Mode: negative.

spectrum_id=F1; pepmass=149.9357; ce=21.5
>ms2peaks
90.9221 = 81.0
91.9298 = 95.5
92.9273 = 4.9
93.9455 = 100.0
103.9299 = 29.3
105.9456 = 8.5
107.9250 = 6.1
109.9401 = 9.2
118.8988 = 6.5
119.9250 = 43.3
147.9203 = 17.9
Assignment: Likely inorganic or metal-containing ion. Estimated probability 0.80. Retention 5.8 min.

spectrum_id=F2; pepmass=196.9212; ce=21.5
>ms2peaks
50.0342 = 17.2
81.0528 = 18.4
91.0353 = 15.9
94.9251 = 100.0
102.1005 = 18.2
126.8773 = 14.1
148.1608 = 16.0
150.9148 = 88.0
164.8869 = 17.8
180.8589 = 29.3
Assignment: Likely inorganic or metal-containing ion. Estimated probability 0.80. Retention 5.8 min.

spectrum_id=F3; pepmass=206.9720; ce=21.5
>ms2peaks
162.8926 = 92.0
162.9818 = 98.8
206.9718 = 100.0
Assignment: Likely inorganic or metal-containing ion. This scan alone may not settle the call. Estimated probability 0.78. Retention 5.8 min.

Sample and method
Organism or sample type: Solanum lycopersicum
Acquired on: Thermo Q Exactive Plus Orbitrap
Material: roots
Treatment: hypoxia (48 h waterlogging)
Method: C30 reversed phase, negative mode
Strain: Moneymaker
Extract: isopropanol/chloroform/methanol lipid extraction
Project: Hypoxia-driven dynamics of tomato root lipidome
